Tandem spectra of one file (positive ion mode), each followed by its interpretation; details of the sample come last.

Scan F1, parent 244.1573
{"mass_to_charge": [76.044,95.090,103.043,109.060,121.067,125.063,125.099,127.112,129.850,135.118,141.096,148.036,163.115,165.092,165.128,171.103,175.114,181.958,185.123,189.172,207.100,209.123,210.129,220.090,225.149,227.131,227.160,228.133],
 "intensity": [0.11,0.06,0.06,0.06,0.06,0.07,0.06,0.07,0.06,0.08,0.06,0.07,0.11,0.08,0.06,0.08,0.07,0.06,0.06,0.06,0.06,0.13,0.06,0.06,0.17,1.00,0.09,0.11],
 "ann": ["","","","","C8H9O+","","","C8H15O+","","C10H15+","","","","C10H13O2+ loss of C2H9NO2","C11H17O+ loss of CH5NO3","C9H15O3+ loss of C3H7NO","","","","","","","","","","C12H19O4+ loss of NH3","",""]}
ID: Ion formula probably C12H22NO4+. Confidence 0.64. Retention 3.7 min.

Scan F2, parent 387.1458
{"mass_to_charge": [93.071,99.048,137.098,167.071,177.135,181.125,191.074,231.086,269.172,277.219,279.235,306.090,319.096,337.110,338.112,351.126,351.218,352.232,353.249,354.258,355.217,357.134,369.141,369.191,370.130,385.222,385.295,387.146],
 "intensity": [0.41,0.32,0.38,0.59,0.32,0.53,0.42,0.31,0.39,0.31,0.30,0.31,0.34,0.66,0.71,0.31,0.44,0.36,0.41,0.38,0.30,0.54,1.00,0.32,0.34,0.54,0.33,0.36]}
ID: Ion formula probably C21H23O7+. A better scan would help confirm this. Retention 3.7 min.

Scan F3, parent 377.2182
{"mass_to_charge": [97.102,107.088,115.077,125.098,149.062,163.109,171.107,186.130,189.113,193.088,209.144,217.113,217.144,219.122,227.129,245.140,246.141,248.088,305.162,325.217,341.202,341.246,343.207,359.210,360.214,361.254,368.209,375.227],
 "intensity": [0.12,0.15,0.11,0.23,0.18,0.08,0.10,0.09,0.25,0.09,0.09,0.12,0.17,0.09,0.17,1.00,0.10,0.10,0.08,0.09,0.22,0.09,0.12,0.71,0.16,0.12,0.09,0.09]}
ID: Neutral losses: H2O to 359.210. Low-mass fragments fit 107.088 C8H11+, 97.102 C7H13+. No confident formula. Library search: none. Retention 3.7 min.

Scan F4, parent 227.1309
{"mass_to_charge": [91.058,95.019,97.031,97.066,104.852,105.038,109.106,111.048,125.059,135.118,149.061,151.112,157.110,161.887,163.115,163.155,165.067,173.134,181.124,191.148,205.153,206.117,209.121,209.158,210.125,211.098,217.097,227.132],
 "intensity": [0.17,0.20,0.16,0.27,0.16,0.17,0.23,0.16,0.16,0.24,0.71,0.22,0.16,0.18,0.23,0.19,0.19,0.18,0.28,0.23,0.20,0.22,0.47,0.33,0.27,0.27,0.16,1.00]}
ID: Ion formula probably C12H19O4+. Much of the strong signal is not assigned to this ion. Retention 3.7 min.

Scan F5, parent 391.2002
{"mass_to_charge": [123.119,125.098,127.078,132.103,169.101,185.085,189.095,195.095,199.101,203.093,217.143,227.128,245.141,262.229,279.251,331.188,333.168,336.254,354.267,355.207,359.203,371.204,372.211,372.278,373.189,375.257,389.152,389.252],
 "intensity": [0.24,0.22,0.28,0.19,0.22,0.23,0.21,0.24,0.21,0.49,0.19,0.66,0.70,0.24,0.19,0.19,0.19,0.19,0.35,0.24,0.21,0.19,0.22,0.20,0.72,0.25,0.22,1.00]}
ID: Neutral losses: H2O to 373.189, C6H10O4 to 245.141. Low-mass fragments fit 127.078 C7H11O2+, 123.119 C9H15+. No confident formula. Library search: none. Retention 3.7 min.

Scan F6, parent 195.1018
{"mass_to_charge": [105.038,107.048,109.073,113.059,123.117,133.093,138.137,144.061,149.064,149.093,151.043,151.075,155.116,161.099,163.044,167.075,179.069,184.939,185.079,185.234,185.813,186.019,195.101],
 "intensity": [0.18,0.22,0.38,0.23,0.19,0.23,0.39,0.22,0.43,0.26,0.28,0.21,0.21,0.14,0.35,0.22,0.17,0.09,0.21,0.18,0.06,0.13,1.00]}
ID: Ion formula probably C11H15O3+. A better scan would help confirm this. Much of the strong signal is not assigned to this ion. Retention 3.7 min.

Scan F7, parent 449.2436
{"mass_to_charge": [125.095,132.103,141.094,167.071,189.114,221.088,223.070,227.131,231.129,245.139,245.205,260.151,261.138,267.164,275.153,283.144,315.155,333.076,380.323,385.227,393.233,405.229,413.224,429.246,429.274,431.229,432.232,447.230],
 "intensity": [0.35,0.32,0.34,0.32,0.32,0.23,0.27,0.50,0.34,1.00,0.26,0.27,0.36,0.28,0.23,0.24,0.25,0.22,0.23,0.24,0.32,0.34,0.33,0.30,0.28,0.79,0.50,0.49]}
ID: Neutral losses: 2 H2O to 413.224, CH2O2 + H2O to 385.227. Ranked ion formulas (unconfirmed): C22H33N4O6+ (81% of fragment height). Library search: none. Retention 3.9 min.

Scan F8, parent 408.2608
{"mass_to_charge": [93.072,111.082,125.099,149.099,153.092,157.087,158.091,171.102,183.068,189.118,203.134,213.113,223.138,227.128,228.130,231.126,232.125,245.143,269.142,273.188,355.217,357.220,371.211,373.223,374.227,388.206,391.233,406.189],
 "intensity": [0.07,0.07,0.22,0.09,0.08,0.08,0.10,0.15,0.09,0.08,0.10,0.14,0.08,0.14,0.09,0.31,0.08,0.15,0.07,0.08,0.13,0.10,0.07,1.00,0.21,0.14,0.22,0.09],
 "ann": ["C7H9+","C7H11O+","","C10H13O+","C9H13O2+","C8H13O3+","","C9H15O3+","C9H11O4+","","","C11H17O4+","","","","C11H19O5+","","C12H21O5+","","C18H25O2+","C19H31O6+ loss of 2 H2O + NH3","","","C19H33O7+ loss of H2O + NH3","","","C19H35O8+ loss of NH3",""]}
ID: Ion formula probably C19H38NO8+. Another ion of the same compound would help confirm this. Confidence 0.75. Retention 4.0 min.

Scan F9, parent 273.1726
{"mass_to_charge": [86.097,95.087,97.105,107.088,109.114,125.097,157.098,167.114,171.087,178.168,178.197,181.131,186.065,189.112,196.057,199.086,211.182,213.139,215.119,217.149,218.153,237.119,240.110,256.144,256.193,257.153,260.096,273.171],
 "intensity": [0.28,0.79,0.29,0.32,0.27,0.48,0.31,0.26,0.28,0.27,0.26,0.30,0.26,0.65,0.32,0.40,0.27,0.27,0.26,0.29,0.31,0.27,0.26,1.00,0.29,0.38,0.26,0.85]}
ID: Low-mass fragments fit 95.087 C7H11+, 86.097 C5H12N+. Possible markers: 86.097 (leucine or isoleucine immonium). No confident formula. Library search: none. Retention 4.0 min.

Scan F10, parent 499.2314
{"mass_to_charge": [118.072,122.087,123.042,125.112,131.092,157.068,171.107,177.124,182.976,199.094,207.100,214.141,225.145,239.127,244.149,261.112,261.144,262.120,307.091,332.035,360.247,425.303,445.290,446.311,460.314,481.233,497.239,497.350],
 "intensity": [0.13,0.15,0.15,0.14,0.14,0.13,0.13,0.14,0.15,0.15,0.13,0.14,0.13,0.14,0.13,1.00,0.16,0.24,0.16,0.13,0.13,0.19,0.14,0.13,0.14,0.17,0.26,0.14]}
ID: Ion formula C26H36NaO8+; adduct and structure open. Another ion of the same compound would help confirm this. Retention 4.0 min.

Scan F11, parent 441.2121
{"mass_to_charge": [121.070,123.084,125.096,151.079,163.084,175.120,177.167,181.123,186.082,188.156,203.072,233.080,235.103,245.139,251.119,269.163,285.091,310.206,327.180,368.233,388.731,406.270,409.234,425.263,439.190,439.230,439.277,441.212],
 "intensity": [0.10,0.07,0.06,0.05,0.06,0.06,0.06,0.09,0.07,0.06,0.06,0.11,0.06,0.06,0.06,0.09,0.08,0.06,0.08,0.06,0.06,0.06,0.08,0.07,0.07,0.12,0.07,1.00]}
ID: Ion formula probably C20H34NaO9+. Another ion of the same compound would help confirm this. Retention 4.2 min.

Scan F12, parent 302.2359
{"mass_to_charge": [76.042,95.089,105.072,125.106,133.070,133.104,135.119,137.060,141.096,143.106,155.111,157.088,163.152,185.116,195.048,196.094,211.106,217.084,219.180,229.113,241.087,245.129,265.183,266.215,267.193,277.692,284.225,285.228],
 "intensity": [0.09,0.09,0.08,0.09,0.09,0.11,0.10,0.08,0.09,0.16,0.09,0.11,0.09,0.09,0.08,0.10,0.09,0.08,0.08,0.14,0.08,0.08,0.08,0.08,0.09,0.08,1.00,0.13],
 "ann": ["","","C8H9+","","","","C10H15+","C8H9O2+","","","","C8H13O3+","","","","","","","","","","","","C16H28NO2+ loss of 2 H2O","","","C16H30NO3+ loss of H2O",""]}
ID: Ion formula probably C16H32NO4+. Confidence 0.60. Retention 4.5 min.

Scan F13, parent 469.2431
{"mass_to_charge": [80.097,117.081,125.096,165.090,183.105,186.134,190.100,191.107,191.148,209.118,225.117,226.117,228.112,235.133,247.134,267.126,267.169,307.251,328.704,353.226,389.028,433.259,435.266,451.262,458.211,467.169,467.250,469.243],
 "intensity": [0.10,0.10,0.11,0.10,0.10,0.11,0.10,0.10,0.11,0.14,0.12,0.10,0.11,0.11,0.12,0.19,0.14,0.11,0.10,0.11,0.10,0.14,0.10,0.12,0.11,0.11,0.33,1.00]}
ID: Ion formula C22H38NaO9+; adduct and structure open. Another ion of the same compound would help confirm this. Retention 4.6 min.

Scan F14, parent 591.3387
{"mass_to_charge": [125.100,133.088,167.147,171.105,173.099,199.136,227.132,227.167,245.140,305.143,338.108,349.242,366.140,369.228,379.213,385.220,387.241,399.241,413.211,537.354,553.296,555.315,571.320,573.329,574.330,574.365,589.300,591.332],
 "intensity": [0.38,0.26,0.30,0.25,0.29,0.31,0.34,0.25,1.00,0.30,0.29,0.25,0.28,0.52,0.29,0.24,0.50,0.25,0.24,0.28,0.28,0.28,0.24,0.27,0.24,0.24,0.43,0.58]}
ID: Neutral losses: H2O to 573.329, 2 H2O to 555.315. No confident formula. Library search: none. Retention 4.7 min.

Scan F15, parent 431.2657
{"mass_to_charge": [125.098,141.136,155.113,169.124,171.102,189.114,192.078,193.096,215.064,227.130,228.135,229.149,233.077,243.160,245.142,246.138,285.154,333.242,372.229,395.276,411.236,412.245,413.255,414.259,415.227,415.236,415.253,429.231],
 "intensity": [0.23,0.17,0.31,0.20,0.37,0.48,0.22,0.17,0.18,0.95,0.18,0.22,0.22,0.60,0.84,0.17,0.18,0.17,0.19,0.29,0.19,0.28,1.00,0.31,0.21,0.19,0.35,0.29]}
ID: Neutral losses: H2O to 413.255. No confident formula. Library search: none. Retention 4.8 min.

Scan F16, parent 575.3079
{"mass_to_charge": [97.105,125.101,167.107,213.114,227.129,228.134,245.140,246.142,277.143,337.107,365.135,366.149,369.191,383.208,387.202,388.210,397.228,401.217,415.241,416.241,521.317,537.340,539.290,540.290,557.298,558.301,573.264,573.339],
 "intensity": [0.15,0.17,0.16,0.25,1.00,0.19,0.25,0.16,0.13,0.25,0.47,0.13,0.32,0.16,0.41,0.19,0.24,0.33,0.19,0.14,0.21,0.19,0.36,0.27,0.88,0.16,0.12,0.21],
 "ann": ["","","C10H15O2+","C11H17O4+","C12H19O4+","","C12H21O5+","","","","","","C19H29O7+","C20H31O7+","C19H31O8+","","C21H33O7+","C20H33O8+","C21H35O8+","","","","C28H43O10+ loss of 2 H2O","","C28H45O11+ loss of H2O","","",""]}
ID: Ion formula probably C28H47O12+. Retention 5.0 min.

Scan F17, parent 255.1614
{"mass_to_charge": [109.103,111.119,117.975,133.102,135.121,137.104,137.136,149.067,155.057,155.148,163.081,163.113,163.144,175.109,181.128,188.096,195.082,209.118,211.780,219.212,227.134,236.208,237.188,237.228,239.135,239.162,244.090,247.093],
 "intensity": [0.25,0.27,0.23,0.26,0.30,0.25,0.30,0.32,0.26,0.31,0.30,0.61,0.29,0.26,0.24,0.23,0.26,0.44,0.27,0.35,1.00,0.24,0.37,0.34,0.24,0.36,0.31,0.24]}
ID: Neutral losses: C6H10O4 to 109.103. Low-mass fragments fit 111.119 C8H15+, 109.103 C8H13+. No confident formula. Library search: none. Retention 5.0 min.

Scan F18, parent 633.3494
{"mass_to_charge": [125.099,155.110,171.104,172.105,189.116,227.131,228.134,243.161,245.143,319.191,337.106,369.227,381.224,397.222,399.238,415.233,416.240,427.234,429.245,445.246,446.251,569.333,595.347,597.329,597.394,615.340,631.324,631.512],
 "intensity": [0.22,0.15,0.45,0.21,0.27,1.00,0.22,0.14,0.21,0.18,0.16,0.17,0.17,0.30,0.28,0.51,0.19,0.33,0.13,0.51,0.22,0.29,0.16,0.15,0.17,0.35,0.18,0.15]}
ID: Neutral losses: H2O to 615.340, 2 H2O to 597.329, CH2O2 + H2O to 569.333. Low-mass fragments fit 155.110 C9H15O2+. Ranked ion formulas (unconfirmed): C39H45N4O4+ (88% of fragment height). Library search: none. Retention 5.0 min.

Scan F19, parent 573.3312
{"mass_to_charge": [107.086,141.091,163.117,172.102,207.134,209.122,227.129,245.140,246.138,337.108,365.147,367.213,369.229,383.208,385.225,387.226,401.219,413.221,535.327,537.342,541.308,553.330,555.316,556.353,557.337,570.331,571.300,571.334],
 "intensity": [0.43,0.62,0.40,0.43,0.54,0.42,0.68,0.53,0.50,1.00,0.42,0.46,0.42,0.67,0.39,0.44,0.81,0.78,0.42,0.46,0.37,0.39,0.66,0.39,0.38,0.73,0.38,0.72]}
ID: Ion formula probably C29H49O11+. Another ion of the same compound would help confirm this. Retention 5.1 min.

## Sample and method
Source: Homo sapiens
Acquired on: maXis
Preparation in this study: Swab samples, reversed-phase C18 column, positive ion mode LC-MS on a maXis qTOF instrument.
Material: swab, ear
Method: C18 column, positive mode, maXis
Dataset: Surferbiome Morocco
